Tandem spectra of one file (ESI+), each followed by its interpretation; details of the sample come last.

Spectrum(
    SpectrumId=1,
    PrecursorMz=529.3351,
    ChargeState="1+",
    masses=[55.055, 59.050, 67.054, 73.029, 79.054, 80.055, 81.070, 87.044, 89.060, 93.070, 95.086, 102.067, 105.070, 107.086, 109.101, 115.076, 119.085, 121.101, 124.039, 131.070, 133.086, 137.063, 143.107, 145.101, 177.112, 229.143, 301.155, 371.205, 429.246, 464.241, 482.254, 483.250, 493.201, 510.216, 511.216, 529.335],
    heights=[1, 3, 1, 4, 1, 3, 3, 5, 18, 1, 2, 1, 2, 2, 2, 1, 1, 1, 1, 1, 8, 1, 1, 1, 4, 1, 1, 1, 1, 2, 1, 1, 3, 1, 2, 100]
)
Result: Low-mass fragments fit 131.070 C6H11O3+, 124.039 C6H6NO2+, 121.101 C9H13+, 115.076 C6H11O2+, 109.101 C8H13+, 107.086 C8H11+, 105.070 C8H9+, 95.086 C7H11+, 93.070 C7H9+, 89.060 C4H9O2+, 87.044 C4H7O2+, 81.070 C6H9+, 79.054 C6H7+, 73.029 C3H5O2+, 67.054 C5H7+, 59.050 C3H7O+, 55.055 C4H7+. Often a marker: 89.060 (polyethylene glycol unit); isomers are possible. Tentative formulas, best first: C28H49O9+ 0.11. Observed at 4.6 min.

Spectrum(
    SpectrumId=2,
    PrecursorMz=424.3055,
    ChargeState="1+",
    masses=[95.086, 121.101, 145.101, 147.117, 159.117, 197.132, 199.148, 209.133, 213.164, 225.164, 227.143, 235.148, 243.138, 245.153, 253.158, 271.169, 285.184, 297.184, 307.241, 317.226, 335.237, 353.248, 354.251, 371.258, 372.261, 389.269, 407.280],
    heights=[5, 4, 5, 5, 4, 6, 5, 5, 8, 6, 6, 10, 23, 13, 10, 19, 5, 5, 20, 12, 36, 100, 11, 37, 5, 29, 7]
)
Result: Tentatively 7-Ketodeoxycholic acid, CC(CCC(=O)O)C1CCC2C3C(=O)CC4CC(O)CCC4(C)C3CC(O)C12C (C24H38O5, [M+NH4]+). Class: Steroids and steroid derivatives. Confidence 0.65. Observed at 4.6 min.
Peak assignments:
m/z 95.086 C7H11+
m/z 121.101 C9H13+
m/z 145.101 C11H13+
m/z 147.117 C11H15+
m/z 159.117 C12H15+
m/z 197.132 C15H17+
m/z 199.148 C15H19+
m/z 209.133 C16H17+
m/z 213.164 C16H21+
m/z 225.164 C17H21+
m/z 227.143 C16H19O+
m/z 307.241 C23H31+
m/z 335.237 C24H31O+
m/z 353.248 C24H33O2+
m/z 371.258 C24H35O3+
m/z 389.269 C24H37O4+
m/z 407.280 C24H39O5+
Ranked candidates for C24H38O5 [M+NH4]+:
7-Ketodeoxycholic acid, CC(CCC(=O)O)C1CCC2C3C(=O)CC4CC(O)CCC4(C)C3CC(O)C12C: 65%
other: 35%

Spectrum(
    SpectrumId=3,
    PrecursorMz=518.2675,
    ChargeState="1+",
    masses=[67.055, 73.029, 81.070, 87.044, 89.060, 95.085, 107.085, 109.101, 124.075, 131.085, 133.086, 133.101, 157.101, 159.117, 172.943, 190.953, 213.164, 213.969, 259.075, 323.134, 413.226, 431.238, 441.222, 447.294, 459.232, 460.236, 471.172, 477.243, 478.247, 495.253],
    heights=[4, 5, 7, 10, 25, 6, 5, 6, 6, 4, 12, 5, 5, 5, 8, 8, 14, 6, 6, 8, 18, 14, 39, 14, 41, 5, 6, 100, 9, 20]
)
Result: Low-mass fragments fit 124.075 C7H10NO+, 109.101 C8H13+, 95.085 C7H11+, 89.060 C4H9O2+, 87.044 C4H7O2+, 81.070 C6H9+, 73.029 C3H5O2+. Often a marker: 89.060 (polyethylene glycol unit); isomers are possible. Observed at 4.6 min.

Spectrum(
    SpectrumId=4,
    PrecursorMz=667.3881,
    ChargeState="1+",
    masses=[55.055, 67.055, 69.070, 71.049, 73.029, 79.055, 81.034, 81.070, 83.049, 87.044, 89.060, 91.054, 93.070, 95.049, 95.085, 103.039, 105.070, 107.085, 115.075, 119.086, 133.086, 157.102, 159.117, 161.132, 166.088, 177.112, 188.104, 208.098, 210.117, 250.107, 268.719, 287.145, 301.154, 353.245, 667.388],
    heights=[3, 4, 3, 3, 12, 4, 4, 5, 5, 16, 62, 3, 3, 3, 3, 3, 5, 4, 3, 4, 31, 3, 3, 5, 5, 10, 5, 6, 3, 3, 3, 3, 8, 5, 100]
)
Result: Tentatively CCCCCC(=O)OCCOCCOCCOCCOCCOCCOCCOCCOCCOCCOCCOCCO (C30H60O14, [M+Na]+). This ion alone may not settle the call. Confidence 0.70. Observed at 4.6 min.
Peak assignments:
m/z 55.055 C4H7+
m/z 67.055 C5H7+
m/z 69.070 C5H9+
m/z 71.049 C4H7O+
m/z 73.029 C3H5O2+
m/z 79.055 C6H7+
m/z 81.034 C5H5O+
m/z 81.070 C6H9+
m/z 83.049 C5H7O+
m/z 87.044 C4H7O2+
m/z 89.060 C4H9O2+
m/z 91.054 C7H7+
m/z 93.070 C7H9+
m/z 95.049 C6H7O+
m/z 95.085 C7H11+
m/z 103.039 C4H7O3+
m/z 105.070 C8H9+
m/z 107.085 C8H11+
m/z 115.075 C6H11O2+
m/z 119.086 C9H11+
m/z 157.102 C12H13+
m/z 159.117 C12H15+
m/z 161.132 C12H17+
m/z 177.112 C8H17O4+
m/z 667.388 C30H60NaO14+ precursor

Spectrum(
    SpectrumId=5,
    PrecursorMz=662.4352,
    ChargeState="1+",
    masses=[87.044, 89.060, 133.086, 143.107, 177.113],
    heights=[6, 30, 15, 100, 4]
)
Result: [M+NH4]+ of C30H60O14, probably CCCCCC(=O)OCCOCCOCCOCCOCCOCCOCCOCCOCCOCCOCCOCCO. Class: Fatty Acyls. Confidence 0.74. Observed at 4.6 min.
Peak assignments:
m/z 87.044 C4H7O2+
m/z 89.060 C4H9O2+ (*CCOCCO)
m/z 143.107 C8H15O2+ (*CCOC(=O)CCCCC)
m/z 177.113 C8H17O4+ (*CCOCCOCCOCCO)
Ranked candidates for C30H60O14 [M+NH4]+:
CCCCCC(=O)OCCOCCOCCOCCOCCOCCOCCOCCOCCOCCOCCOCCO: 74%
other: 26%

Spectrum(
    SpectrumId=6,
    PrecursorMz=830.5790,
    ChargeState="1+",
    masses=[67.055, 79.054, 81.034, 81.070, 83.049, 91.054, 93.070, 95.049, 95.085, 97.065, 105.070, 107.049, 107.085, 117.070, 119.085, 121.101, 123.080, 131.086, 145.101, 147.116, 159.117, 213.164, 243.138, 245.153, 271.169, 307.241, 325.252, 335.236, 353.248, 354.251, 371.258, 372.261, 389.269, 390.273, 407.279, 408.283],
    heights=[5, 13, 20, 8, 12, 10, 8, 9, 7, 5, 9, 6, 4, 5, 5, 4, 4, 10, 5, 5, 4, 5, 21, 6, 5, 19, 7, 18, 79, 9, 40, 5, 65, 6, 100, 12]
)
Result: Tentatively 3-alpha-7-beta-12-keto, CC(CCC(=O)O)C1CCC2C3C(O)CC4CC(O)CCC4(C)C3CC(=O)C12C or a related isomer (C24H38O5, [2M+NH4]+). This ion alone may not settle the call. Confidence 0.60. Observed at 4.6 min.
Peak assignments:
m/z 67.055 C5H7+
m/z 79.054 C6H7+
m/z 81.034 C5H5O+
m/z 81.070 C6H9+
m/z 83.049 C5H7O+
m/z 91.054 C7H7+
m/z 93.070 C7H9+
m/z 95.049 C6H7O+
m/z 95.085 C7H11+
m/z 97.065 C6H9O+
m/z 105.070 C8H9+
m/z 107.049 C7H7O+
m/z 107.085 C8H11+
m/z 117.070 C9H9+
m/z 119.085 C9H11+
m/z 121.101 C9H13+
m/z 123.080 C8H11O+
m/z 131.086 C10H11+
m/z 145.101 C11H13+
m/z 147.116 C11H15+
m/z 159.117 C12H15+
m/z 213.164 C16H21+
m/z 243.138 C16H19O2+
m/z 245.153 C16H21O2+
m/z 271.169 C18H23O2+
m/z 307.241 C23H31+
m/z 325.252 C23H33O+
m/z 335.236 C24H31O+
m/z 353.248 C24H33O2+
m/z 371.258 C24H35O3+
m/z 389.269 C24H37O4+
m/z 407.279 C24H39O5+

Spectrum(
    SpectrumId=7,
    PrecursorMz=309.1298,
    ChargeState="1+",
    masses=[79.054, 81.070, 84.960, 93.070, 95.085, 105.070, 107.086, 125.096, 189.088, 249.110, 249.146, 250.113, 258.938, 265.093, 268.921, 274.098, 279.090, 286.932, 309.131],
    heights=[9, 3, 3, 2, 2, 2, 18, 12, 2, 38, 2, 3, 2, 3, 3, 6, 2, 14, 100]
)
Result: Ion formula probably C14H22NaO6+. Confidence 0.56. Observed at 4.7 min.
Peak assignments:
m/z 79.054 C6H7+
m/z 81.070 C6H9+
m/z 93.070 C7H9+
m/z 95.085 C7H11+
m/z 105.070 C8H9+
m/z 107.086 C8H11+
m/z 125.096 C8H13O+
m/z 189.088 C10H14NaO2+
m/z 249.110 C12H18NaO4+
m/z 309.131 C14H22NaO6+ precursor

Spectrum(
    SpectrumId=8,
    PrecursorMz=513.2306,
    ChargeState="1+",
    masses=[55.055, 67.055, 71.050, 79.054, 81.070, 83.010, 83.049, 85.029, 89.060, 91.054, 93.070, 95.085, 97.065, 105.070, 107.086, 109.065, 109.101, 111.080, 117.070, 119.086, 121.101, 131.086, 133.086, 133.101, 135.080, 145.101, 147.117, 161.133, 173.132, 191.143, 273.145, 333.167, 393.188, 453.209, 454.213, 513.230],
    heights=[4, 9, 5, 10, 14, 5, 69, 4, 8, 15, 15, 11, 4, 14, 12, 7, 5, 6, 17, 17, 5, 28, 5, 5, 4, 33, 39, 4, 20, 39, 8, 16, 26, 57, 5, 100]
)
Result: Likely formula C23H38O11 ([M+Na]+, ion C23H38NaO11+). This ion alone may not settle the call. Confidence 0.79. Observed at 4.7 min.
Peak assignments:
m/z 55.055 C4H7+
m/z 67.055 C5H7+
m/z 71.050 C4H7O+
m/z 79.054 C6H7+
m/z 81.070 C6H9+
m/z 83.010 C2H4NaO2+
m/z 83.049 C5H7O+
m/z 85.029 C4H5O2+
m/z 89.060 C4H9O2+
m/z 91.054 C7H7+
m/z 93.070 C7H9+
m/z 95.085 C7H11+
m/z 97.065 C6H9O+
m/z 105.070 C8H9+
m/z 107.086 C8H11+
m/z 109.065 C7H9O+
m/z 109.101 C8H13+
m/z 111.080 C7H11O+
m/z 117.070 C9H9+
m/z 119.086 C9H11+
m/z 121.101 C9H13+
m/z 131.086 C10H11+
m/z 135.080 C9H11O+
m/z 145.101 C11H13+
m/z 147.117 C11H15+
m/z 161.133 C12H17+
m/z 173.132 C13H17+
m/z 191.143 C13H19O+
m/z 273.145 C15H22NaO3+
m/z 333.167 C17H26NaO5+
m/z 393.188 C19H30NaO7+
m/z 453.209 C21H34NaO9+
m/z 513.230 C23H38NaO11+ precursor

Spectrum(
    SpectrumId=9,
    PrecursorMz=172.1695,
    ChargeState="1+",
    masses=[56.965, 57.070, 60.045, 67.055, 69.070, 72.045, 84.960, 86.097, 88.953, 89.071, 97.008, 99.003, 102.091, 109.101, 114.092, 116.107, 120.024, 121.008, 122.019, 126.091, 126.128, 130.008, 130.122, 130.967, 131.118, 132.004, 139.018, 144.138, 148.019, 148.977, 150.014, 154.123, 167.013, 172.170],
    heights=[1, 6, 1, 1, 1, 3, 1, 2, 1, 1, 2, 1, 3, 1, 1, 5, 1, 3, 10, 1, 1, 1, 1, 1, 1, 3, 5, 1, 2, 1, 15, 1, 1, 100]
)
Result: Likely formula C10H21NO ([M+H]+, ion C10H22NO+). Observed at 4.7 min.

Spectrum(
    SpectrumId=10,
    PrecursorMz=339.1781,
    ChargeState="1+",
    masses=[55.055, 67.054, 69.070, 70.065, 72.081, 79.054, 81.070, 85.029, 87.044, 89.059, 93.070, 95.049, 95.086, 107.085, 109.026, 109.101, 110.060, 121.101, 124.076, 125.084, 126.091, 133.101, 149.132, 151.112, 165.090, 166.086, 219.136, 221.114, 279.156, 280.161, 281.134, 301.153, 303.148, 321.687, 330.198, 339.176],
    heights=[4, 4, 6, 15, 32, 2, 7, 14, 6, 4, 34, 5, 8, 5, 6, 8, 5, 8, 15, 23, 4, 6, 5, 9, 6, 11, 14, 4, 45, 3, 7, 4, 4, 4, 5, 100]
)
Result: Mass differences fit C2H4O2 to 279.156. Low-mass fragments fit 151.112 C10H15O+, 149.132 C11H17+, 124.076 C7H10NO+, 121.101 C9H13+, 109.101 C8H13+, 107.085 C8H11+, 95.086 C7H11+, 95.049 C6H7O+, 93.070 C7H9+, 89.059 C4H9O2+, 87.044 C4H7O2+, 85.029 C4H5O2+, 81.070 C6H9+, 79.054 C6H7+, 72.081 C4H10N+, 70.065 C4H8N+, 69.070 C5H9+, 67.054 C5H7+, 55.055 C4H7+. Often a marker: 70.065 (proline immonium); isomers are possible. Observed at 4.7 min.

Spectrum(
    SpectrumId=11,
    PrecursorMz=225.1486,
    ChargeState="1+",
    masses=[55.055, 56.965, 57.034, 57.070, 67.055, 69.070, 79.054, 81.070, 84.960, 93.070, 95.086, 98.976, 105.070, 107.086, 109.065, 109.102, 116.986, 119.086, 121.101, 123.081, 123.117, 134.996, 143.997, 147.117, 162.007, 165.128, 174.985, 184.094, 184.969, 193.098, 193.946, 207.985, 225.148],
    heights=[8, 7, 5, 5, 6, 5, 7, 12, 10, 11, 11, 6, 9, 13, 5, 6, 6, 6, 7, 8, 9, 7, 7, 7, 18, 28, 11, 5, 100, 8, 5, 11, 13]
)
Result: Ion formula probably C13H21O3+. Some main peaks are unassigned, so the spectrum may be mixed. Observed at 4.7 min.

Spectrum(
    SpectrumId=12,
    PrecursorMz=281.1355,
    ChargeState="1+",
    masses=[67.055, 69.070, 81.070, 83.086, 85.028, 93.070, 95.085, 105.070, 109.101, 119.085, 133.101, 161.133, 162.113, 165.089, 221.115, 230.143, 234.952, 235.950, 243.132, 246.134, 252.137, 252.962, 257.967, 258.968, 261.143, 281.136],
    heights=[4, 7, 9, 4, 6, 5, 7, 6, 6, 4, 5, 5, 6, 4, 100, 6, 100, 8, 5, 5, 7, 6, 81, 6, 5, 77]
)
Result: Reads as metal adduct ion. Confidence 0.56. Observed at 4.7 min.

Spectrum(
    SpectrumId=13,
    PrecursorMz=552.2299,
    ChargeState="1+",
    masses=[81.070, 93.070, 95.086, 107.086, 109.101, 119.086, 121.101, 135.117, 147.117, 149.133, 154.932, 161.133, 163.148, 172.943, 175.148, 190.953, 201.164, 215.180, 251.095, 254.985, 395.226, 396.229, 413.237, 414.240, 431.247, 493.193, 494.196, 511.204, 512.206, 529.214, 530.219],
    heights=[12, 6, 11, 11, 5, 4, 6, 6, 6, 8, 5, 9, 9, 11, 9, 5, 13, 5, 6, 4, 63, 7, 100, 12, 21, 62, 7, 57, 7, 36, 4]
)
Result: Low-mass fragments fit 163.148 C12H19+, 161.133 C12H17+, 149.133 C11H17+, 147.117 C11H15+, 135.117 C10H15+, 121.101 C9H13+, 107.086 C8H11+, 95.086 C7H11+, 93.070 C7H9+, 81.070 C6H9+. Observed at 4.7 min.

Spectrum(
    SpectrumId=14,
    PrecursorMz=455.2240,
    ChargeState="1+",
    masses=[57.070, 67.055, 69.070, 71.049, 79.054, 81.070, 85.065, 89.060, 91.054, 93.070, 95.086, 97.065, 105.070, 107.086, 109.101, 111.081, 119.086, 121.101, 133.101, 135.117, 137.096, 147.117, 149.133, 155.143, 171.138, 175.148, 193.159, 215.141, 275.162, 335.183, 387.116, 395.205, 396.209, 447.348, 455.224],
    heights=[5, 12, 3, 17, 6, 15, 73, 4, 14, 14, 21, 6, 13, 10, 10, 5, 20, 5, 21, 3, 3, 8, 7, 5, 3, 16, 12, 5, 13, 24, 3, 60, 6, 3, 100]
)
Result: Likely formula C21H36O9 ([M+Na]+, ion C21H36NaO9+). Confidence 0.78. Observed at 4.7 min.
Peak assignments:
m/z 57.070 C4H9+
m/z 67.055 C5H7+
m/z 69.070 C5H9+
m/z 71.049 C4H7O+
m/z 79.054 C6H7+
m/z 81.070 C6H9+
m/z 85.065 C5H9O+
m/z 89.060 C4H9O2+
m/z 91.054 C7H7+
m/z 93.070 C7H9+
m/z 95.086 C7H11+
m/z 97.065 C6H9O+
m/z 105.070 C8H9+
m/z 107.086 C8H11+
m/z 109.101 C8H13+
m/z 111.081 C7H11O+
m/z 119.086 C9H11+
m/z 121.101 C9H13+
m/z 135.117 C10H15+
m/z 137.096 C9H13O+
m/z 147.117 C11H15+
m/z 149.133 C11H17+
m/z 155.143 C10H19O+
m/z 171.138 C10H19O2+
m/z 175.148 C13H19+
m/z 193.159 C13H21O+
m/z 215.141 C13H20NaO+
m/z 275.162 C15H24NaO3+
m/z 335.183 C17H28NaO5+
m/z 395.205 C19H32NaO7+
m/z 455.224 C21H36NaO9+ precursor

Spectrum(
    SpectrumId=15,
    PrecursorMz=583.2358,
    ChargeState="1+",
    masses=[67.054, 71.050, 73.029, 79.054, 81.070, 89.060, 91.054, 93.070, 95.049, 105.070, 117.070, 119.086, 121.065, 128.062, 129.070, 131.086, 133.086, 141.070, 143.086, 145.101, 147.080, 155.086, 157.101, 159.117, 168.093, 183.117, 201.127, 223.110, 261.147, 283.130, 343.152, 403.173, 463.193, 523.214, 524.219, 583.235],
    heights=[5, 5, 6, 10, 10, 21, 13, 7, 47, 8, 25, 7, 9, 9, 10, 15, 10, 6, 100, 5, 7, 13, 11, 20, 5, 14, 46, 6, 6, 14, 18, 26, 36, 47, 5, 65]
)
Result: Ion formula probably C26H40NaO13+. Confidence 0.74. Observed at 4.7 min.
Peak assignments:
m/z 67.054 C5H7+
m/z 71.050 C4H7O+
m/z 73.029 C3H5O2+
m/z 79.054 C6H7+
m/z 81.070 C6H9+
m/z 89.060 C4H9O2+
m/z 91.054 C7H7+
m/z 93.070 C7H9+
m/z 95.049 C6H7O+
m/z 105.070 C8H9+
m/z 117.070 C9H9+
m/z 119.086 C9H11+
m/z 121.065 C8H9O+
m/z 129.070 C10H9+
m/z 131.086 C10H11+
m/z 141.070 C11H9+
m/z 143.086 C11H11+
m/z 145.101 C11H13+
m/z 147.080 C10H11O+
m/z 155.086 C12H11+
m/z 157.101 C12H13+
m/z 159.117 C12H15+
m/z 183.117 C14H15+
m/z 201.127 C14H17O+
m/z 223.110 C14H16NaO+
m/z 283.130 C16H20NaO3+
m/z 343.152 C18H24NaO5+
m/z 403.173 C20H28NaO7+
m/z 463.193 C22H32NaO9+
m/z 523.214 C24H36NaO11+
m/z 583.235 C26H40NaO13+ precursor

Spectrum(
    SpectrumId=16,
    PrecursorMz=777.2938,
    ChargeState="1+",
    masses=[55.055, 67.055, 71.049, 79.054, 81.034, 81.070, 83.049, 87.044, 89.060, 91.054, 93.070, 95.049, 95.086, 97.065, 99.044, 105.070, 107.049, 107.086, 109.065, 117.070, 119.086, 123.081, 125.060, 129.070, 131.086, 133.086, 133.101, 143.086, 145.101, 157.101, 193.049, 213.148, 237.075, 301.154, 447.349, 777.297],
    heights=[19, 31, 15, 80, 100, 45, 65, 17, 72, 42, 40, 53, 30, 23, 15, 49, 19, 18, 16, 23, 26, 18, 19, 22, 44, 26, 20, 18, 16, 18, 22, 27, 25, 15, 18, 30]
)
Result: Ion formula probably C36H50NaO17+. This ion alone may not settle the call. Confidence 0.73. Observed at 4.8 min.
Peak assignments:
m/z 55.055 C4H7+
m/z 67.055 C5H7+
m/z 71.049 C4H7O+
m/z 79.054 C6H7+
m/z 81.034 C5H5O+
m/z 81.070 C6H9+
m/z 83.049 C5H7O+
m/z 87.044 C4H7O2+
m/z 89.060 C4H9O2+
m/z 91.054 C7H7+
m/z 93.070 C7H9+
m/z 95.049 C6H7O+
m/z 95.086 C7H11+
m/z 97.065 C6H9O+
m/z 99.044 C5H7O2+
m/z 105.070 C8H9+
m/z 107.049 C7H7O+
m/z 107.086 C8H11+
m/z 109.065 C7H9O+
m/z 117.070 C9H9+
m/z 119.086 C9H11+
m/z 123.081 C8H11O+
m/z 125.060 C7H9O2+
m/z 129.070 C10H9+
m/z 131.086 C10H11+
m/z 143.086 C11H11+
m/z 145.101 C11H13+
m/z 157.101 C12H13+
m/z 193.049 C10H9O4+
m/z 213.148 C12H21O3+
m/z 237.075 C12H13O5+
m/z 777.297 C36H50NaO17+ precursor

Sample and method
Organism: Homo sapiens
MS platform: Q Exactive
Study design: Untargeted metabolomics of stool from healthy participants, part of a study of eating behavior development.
Sample metadata: material: stool; clinical group: healthy; method: C18 RP-UHPLC, Q Exactive, positive mode; extract: ethanol-water (9:1)
Title: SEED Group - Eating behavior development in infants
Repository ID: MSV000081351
